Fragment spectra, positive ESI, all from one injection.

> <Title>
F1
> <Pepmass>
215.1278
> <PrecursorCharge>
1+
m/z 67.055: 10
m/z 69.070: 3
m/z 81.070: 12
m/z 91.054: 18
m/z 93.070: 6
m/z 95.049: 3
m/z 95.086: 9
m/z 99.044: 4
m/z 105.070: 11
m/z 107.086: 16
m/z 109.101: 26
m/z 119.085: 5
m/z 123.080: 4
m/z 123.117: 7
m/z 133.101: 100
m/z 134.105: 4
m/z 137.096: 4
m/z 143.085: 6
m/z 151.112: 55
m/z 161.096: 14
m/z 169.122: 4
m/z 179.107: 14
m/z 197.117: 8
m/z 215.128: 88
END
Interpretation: Tentatively the lipid FA 11:2;O2 (C11H18O4, [M+H]+). (p = 0.60). It comes off at 3.1 min.
Annotated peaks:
- 67.055 C5H7+
- 81.070 C6H9+
- 91.054 C7H7+
- 93.070 C7H9+
- 95.086 C7H11+
- 105.070 C8H9+
- 107.086 C8H11+
- 109.101 C8H13+
- 119.085 C9H11+
- 123.117 C9H15+
- 143.085 C11H11+
- 151.112 C10H15O+
- 161.096 C11H13O+
- 179.107 C11H15O2+
- 197.117 C11H17O3+
- 215.128 C11H19O4+ (precursor)

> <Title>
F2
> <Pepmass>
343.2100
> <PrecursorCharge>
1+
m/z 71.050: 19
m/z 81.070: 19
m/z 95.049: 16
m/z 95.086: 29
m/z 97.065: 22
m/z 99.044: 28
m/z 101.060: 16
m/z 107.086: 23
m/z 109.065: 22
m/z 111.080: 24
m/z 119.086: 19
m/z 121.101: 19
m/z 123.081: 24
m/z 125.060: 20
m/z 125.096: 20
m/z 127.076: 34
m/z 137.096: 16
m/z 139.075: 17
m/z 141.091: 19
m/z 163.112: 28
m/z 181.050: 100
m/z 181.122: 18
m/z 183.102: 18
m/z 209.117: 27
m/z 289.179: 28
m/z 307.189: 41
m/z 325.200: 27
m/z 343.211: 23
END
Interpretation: Ion C18H31O6+, likely [M+H]+ of C18H30O6; structure open. (p = 0.77). It comes off at 3.1 min.
Annotated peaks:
- 71.050 C4H7O+
- 81.070 C6H9+
- 95.049 C6H7O+
- 95.086 C7H11+
- 97.065 C6H9O+
- 99.044 C5H7O2+
- 101.060 C5H9O2+
- 107.086 C8H11+
- 109.065 C7H9O+
- 111.080 C7H11O+
- 119.086 C9H11+
- 125.060 C7H9O2+
- 127.076 C7H11O2+
- 137.096 C9H13O+
- 139.075 C8H11O2+
- 141.091 C8H13O2+
- 163.112 C11H15O+
- 181.050 C9H9O4+
- 181.122 C11H17O2+
- 183.102 C10H15O3+
- 209.117 C12H17O3+
- 289.179 C18H25O3+
- 307.189 C18H27O4+
- 325.200 C18H29O5+
- 343.211 C18H31O6+ (precursor)

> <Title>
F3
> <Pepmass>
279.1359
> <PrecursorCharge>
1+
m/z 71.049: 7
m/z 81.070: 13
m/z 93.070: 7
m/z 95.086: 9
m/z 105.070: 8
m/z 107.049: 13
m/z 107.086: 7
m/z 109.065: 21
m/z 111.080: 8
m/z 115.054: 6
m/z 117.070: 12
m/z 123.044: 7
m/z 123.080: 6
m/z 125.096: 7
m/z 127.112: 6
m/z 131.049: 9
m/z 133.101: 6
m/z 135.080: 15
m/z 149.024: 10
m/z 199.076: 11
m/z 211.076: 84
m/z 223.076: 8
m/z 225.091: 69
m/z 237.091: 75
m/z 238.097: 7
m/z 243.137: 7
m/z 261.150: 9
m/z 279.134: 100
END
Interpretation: By mass alone: 117.070 C9H9+, 115.054 C9H7+, 107.086 C8H11+, 105.070 C8H9+, 95.086 C7H11+, 93.070 C7H9+, 81.070 C6H9+, 71.049 C4H7O+. Tentative formulas, best first: C11H23N2O4S+ (93% of fragment height). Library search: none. It comes off at 3.1 min.

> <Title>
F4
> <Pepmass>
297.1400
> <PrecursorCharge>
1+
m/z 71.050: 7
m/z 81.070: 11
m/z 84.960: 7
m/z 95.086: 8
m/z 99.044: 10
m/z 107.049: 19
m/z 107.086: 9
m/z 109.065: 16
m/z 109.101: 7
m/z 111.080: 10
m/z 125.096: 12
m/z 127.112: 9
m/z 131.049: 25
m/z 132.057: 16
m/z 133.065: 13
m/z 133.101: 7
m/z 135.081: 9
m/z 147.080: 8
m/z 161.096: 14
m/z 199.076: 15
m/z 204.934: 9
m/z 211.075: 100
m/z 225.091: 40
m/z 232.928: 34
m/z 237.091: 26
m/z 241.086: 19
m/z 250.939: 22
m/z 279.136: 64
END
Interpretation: By mass alone: 107.086 C8H11+, 95.086 C7H11+, 81.070 C6H9+, 71.050 C4H7O+. Formula: undetermined. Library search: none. It comes off at 3.1 min.

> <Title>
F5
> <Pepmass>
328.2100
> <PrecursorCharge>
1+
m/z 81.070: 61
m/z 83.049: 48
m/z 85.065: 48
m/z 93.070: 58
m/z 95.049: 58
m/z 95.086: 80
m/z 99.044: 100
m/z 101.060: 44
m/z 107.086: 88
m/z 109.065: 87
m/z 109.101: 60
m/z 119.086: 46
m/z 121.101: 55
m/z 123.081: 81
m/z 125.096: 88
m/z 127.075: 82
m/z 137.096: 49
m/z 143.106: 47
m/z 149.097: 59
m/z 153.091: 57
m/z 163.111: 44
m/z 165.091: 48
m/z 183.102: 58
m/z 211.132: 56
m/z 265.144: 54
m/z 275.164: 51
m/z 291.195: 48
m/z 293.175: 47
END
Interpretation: Best ion formula, uncertain: C17H30NO5+. A better scan would help confirm this. (p = 0.81). It comes off at 3.1 min.
Annotated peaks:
- 81.070 C6H9+
- 83.049 C5H7O+
- 85.065 C5H9O+
- 93.070 C7H9+
- 95.049 C6H7O+
- 95.086 C7H11+
- 99.044 C5H7O2+
- 101.060 C5H9O2+
- 107.086 C8H11+
- 109.065 C7H9O+
- 109.101 C8H13+
- 119.086 C9H11+
- 127.075 C7H11O2+
- 137.096 C9H13O+
- 143.106 C8H15O2+
- 149.097 C10H13O+
- 153.091 C9H13O2+
- 163.111 C11H15O+
- 165.091 C10H13O2+
- 183.102 C10H15O3+
- 211.132 C12H19O3+
- 265.144 C15H21O4+
- 275.164 C17H23O3+
- 293.175 C17H25O4+

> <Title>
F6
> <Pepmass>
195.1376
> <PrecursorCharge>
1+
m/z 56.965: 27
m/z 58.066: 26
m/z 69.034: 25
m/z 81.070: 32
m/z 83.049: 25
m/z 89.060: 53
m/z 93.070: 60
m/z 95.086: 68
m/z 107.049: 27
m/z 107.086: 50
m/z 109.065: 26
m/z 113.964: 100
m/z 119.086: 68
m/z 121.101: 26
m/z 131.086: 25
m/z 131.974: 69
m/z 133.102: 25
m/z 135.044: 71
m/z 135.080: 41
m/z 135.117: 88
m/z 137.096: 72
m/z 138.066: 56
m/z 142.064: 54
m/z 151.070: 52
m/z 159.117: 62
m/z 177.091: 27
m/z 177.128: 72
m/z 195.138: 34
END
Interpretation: The ion is C12H19O2+. (p = 1.00). It comes off at 3.1 min.
Annotated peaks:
- 69.034 C4H5O+
- 81.070 C6H9+
- 83.049 C5H7O+
- 93.070 C7H9+
- 95.086 C7H11+
- 107.049 C7H7O+
- 107.086 C8H11+
- 109.065 C7H9O+
- 119.086 C9H11+
- 131.086 C10H11+
- 135.080 C9H11O+
- 135.117 C10H15+
- 137.096 C9H13O+
- 159.117 C12H15+
- 177.128 C12H17O+
- 195.138 C12H19O2+ (precursor)

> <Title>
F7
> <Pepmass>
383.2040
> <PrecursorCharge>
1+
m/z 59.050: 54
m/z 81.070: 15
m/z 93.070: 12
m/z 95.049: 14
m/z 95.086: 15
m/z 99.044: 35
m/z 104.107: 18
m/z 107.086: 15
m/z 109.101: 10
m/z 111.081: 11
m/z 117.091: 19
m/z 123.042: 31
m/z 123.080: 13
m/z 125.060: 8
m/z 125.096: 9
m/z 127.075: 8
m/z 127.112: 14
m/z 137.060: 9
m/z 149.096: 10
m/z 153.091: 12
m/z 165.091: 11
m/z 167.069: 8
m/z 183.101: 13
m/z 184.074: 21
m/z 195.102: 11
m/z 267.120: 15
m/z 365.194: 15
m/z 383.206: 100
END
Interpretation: Mass differences fit H2O to 365.194. By mass alone: 149.096 C10H13O+, 125.060 C7H9O2+, 111.081 C7H11O+, 109.101 C8H13+, 107.086 C8H11+, 104.107 C5H14NO+, 95.086 C7H11+, 93.070 C7H9+, 81.070 C6H9+, 59.050 C3H7O+. Commonly read as 104.107 (choline), though other structures fit. Formula: undetermined. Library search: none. It comes off at 3.1 min.

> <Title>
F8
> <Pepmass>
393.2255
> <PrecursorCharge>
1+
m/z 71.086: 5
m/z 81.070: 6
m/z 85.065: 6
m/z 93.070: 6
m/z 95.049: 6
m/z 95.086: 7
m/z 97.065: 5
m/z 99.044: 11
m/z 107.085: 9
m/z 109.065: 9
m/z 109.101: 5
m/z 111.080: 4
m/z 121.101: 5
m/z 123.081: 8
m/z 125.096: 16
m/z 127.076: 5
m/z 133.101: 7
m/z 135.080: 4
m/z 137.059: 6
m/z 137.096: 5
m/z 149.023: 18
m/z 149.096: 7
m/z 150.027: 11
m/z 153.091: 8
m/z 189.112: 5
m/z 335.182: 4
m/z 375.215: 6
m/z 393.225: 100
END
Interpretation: Best ion formula, uncertain: C22H33O6+. A better scan would help confirm this. (p = 0.57). It comes off at 3.1 min.
Annotated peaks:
- 71.086 C5H11+
- 81.070 C6H9+
- 85.065 C5H9O+
- 93.070 C7H9+
- 95.049 C6H7O+
- 95.086 C7H11+
- 97.065 C6H9O+
- 99.044 C5H7O2+
- 107.085 C8H11+
- 109.065 C7H9O+
- 109.101 C8H13+
- 111.080 C7H11O+
- 127.076 C7H11O2+
- 135.080 C9H11O+
- 137.059 C8H9O2+
- 137.096 C9H13O+
- 149.023 C8H5O3+
- 149.096 C10H13O+
- 153.091 C9H13O2+
- 189.112 C9H17O4+
- 375.215 C22H31O5+
- 393.225 C22H33O6+ (precursor)

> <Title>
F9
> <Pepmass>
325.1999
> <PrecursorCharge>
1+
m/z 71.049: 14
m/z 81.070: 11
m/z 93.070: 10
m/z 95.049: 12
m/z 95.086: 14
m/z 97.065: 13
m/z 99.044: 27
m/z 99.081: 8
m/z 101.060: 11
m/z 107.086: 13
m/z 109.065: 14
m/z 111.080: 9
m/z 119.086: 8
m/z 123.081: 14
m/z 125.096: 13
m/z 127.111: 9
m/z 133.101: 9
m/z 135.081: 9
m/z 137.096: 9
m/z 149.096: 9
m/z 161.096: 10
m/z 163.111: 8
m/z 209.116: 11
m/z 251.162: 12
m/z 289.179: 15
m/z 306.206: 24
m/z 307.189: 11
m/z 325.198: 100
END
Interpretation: Mass differences fit H2O to 307.189, 2 H2O to 289.179. By mass alone: 149.096 C10H13O+, 135.081 C9H11O+, 119.086 C9H11+, 107.086 C8H11+, 101.060 C5H9O2+, 95.086 C7H11+, 93.070 C7H9+, 81.070 C6H9+, 71.049 C4H7O+. Formula: undetermined. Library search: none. It comes off at 3.2 min.

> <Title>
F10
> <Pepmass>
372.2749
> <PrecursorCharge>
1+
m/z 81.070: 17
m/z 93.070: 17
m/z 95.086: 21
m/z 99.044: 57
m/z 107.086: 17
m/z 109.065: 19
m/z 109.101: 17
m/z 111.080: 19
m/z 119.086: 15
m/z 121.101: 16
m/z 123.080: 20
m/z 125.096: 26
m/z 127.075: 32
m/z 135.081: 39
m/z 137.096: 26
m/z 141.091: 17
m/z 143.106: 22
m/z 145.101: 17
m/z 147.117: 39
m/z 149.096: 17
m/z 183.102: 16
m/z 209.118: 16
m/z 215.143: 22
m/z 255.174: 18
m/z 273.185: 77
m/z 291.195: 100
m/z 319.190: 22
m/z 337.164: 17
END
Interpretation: Ion C20H38NO5+, likely [M+NH4]+ of C20H34O5; structure open. A better scan would help confirm this. (p = 0.78). It comes off at 3.2 min.
Annotated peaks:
- 81.070 C6H9+
- 93.070 C7H9+
- 95.086 C7H11+
- 99.044 C5H7O2+
- 107.086 C8H11+
- 109.065 C7H9O+
- 109.101 C8H13+
- 111.080 C7H11O+
- 119.086 C9H11+
- 127.075 C7H11O2+
- 135.081 C9H11O+
- 137.096 C9H13O+
- 141.091 C8H13O2+
- 143.106 C8H15O2+
- 145.101 C11H13+
- 147.117 C11H15+
- 149.096 C10H13O+
- 183.102 C10H15O3+
- 255.174 C18H23O+
- 273.185 C18H25O2+
- 291.195 C18H27O3+

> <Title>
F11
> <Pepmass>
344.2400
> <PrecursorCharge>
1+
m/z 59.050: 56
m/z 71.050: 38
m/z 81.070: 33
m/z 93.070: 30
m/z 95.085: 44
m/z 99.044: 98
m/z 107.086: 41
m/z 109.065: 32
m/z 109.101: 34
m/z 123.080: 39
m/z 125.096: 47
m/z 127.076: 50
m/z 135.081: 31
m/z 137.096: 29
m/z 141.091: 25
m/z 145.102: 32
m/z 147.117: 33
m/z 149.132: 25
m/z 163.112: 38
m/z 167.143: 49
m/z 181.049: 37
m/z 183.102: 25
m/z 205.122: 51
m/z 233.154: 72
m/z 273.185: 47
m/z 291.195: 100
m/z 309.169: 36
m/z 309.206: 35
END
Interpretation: By mass alone: 149.132 C11H17+, 147.117 C11H15+, 145.102 C11H13+, 109.101 C8H13+, 107.086 C8H11+, 95.085 C7H11+, 93.070 C7H9+, 81.070 C6H9+, 71.050 C4H7O+, 59.050 C3H7O+. Formula: undetermined. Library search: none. It comes off at 3.2 min.

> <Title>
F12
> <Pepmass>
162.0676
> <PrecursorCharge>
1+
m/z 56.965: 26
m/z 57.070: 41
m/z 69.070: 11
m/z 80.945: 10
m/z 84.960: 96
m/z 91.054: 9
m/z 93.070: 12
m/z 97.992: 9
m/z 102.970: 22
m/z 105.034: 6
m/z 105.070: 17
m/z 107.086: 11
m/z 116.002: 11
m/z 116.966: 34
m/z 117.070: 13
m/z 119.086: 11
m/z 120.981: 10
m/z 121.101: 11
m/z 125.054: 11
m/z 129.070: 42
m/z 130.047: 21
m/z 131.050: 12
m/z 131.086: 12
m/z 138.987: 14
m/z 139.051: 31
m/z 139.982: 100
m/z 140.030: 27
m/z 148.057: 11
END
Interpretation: By mass alone: 129.070 C10H9+, 117.070 C9H9+, 105.070 C8H9+, 93.070 C7H9+, 91.054 C7H7+, 69.070 C5H9+, 57.070 C4H9+. Formula: undetermined. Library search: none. It comes off at 3.2 min.

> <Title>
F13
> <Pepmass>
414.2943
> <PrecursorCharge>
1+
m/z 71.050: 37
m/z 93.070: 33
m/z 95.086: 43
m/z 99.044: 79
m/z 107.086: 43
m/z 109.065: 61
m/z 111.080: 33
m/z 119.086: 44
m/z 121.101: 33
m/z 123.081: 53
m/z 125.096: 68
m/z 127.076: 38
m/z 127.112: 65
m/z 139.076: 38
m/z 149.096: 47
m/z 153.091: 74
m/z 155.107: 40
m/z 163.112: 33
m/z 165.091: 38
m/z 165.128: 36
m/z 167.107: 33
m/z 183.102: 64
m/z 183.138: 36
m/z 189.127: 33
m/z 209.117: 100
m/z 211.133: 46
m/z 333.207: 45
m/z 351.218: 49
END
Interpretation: By mass alone: 165.128 C11H17O+, 127.076 C7H11O2+, 119.086 C9H11+, 107.086 C8H11+, 95.086 C7H11+, 93.070 C7H9+, 71.050 C4H7O+. Formula: undetermined. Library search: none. It comes off at 3.2 min.

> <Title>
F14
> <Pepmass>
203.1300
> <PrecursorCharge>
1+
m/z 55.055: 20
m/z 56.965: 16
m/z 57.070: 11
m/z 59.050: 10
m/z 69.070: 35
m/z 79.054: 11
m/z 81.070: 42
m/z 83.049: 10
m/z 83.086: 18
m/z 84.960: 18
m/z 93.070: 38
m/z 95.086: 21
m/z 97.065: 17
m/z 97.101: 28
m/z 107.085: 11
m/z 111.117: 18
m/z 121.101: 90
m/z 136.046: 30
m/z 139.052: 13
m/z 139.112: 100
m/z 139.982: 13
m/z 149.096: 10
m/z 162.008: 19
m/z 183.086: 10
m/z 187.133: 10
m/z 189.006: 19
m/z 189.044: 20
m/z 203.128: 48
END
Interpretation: Ion C10H19O4+, likely [M+H]+ of C10H18O4; structure open. (p = 0.85). It comes off at 3.2 min.
Annotated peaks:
- 55.055 C4H7+
- 57.070 C4H9+
- 59.050 C3H7O+
- 69.070 C5H9+
- 79.054 C6H7+
- 81.070 C6H9+
- 83.049 C5H7O+
- 83.086 C6H11+
- 93.070 C7H9+
- 95.086 C7H11+
- 97.065 C6H9O+
- 97.101 C7H13+
- 107.085 C8H11+
- 111.117 C8H15+
- 139.112 C9H15O+
- 149.096 C10H13O+
- 203.128 C10H19O4+ (precursor)

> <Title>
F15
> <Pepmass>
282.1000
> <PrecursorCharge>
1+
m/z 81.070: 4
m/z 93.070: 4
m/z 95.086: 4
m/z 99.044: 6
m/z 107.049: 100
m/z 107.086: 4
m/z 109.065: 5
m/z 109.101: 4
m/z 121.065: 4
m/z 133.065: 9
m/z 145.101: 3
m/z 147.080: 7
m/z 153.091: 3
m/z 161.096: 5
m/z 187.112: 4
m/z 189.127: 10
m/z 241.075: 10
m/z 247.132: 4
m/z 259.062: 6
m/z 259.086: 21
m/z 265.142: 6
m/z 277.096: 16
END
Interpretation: Tentative formulas, best first: C13H17ClN3O2+ (77% of fragment height). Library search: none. It comes off at 3.2 min.

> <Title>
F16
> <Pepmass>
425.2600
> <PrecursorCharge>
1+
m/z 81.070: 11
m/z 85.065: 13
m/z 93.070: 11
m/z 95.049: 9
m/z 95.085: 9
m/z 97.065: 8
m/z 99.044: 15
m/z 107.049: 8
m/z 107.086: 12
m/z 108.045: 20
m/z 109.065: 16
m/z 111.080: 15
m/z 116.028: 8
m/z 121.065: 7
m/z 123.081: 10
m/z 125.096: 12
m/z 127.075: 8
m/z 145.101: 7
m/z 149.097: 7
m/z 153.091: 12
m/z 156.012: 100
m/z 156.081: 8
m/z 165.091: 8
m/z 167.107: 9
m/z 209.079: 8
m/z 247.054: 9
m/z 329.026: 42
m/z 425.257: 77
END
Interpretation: By mass alone: 156.081 C11H10N+, 149.097 C10H13O+, 145.101 C11H13+, 121.065 C8H9O+, 107.086 C8H11+, 95.085 C7H11+, 93.070 C7H9+, 85.065 C5H9O+, 81.070 C6H9+. Formula: undetermined. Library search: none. It comes off at 3.2 min.

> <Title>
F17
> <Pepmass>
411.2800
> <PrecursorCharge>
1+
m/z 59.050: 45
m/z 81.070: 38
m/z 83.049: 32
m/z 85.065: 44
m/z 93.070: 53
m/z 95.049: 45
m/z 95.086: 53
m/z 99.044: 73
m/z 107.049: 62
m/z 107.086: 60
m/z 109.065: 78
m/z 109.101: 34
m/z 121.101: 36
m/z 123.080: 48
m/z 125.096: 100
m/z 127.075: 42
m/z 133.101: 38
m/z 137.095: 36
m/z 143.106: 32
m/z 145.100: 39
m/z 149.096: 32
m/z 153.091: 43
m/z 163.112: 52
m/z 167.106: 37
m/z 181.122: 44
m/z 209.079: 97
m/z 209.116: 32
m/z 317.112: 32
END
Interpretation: By mass alone: 145.100 C11H13+, 109.101 C8H13+, 107.086 C8H11+, 99.044 C5H7O2+, 95.086 C7H11+, 93.070 C7H9+, 85.065 C5H9O+, 81.070 C6H9+, 59.050 C3H7O+. Formula: undetermined. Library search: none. It comes off at 3.2 min.

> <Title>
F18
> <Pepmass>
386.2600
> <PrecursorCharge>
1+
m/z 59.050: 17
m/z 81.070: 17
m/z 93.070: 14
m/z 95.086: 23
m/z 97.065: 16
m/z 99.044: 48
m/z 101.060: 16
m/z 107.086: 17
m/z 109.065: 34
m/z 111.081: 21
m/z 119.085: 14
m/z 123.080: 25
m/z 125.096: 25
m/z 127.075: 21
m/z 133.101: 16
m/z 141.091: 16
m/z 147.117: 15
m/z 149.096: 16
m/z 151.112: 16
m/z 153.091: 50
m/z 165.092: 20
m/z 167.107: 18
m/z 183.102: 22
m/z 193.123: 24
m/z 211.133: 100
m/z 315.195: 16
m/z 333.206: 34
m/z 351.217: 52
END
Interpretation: By mass alone: 165.092 C10H13O2+, 149.096 C10H13O+, 147.117 C11H15+, 141.091 C8H13O2+, 119.085 C9H11+, 111.081 C7H11O+, 107.086 C8H11+, 95.086 C7H11+, 93.070 C7H9+, 81.070 C6H9+, 59.050 C3H7O+. Formula: undetermined. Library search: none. It comes off at 3.3 min.

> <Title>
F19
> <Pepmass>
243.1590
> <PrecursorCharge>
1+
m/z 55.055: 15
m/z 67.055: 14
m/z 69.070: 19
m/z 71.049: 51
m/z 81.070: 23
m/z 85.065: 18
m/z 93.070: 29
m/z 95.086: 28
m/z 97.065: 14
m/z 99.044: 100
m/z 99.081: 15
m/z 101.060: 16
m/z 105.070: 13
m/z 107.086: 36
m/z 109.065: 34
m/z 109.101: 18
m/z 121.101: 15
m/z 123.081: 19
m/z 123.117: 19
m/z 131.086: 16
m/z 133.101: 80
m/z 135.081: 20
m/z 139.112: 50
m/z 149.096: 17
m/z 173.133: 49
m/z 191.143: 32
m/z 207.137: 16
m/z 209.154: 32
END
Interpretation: Ion C13H23O4+, likely [M+H]+ of C13H22O4; structure open. (p = 0.89). It comes off at 3.3 min.
Annotated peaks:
- 55.055 C4H7+
- 67.055 C5H7+
- 69.070 C5H9+
- 71.049 C4H7O+
- 81.070 C6H9+
- 85.065 C5H9O+
- 93.070 C7H9+
- 95.086 C7H11+
- 97.065 C6H9O+
- 99.044 C5H7O2+
- 99.081 C6H11O+
- 101.060 C5H9O2+
- 105.070 C8H9+
- 107.086 C8H11+
- 109.065 C7H9O+
- 109.101 C8H13+
- 123.117 C9H15+
- 131.086 C10H11+
- 139.112 C9H15O+
- 149.096 C10H13O+
- 207.137 C13H19O2+

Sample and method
Sample origin: Homo sapiens
Acquired on: Q Exactive
Method: C18 positive ESI, Q Exactive
Extract: ethanol-water (9:1)
Material: arm skin
Clinical group: healthy
Project: Amerindians UrbanizationGradient
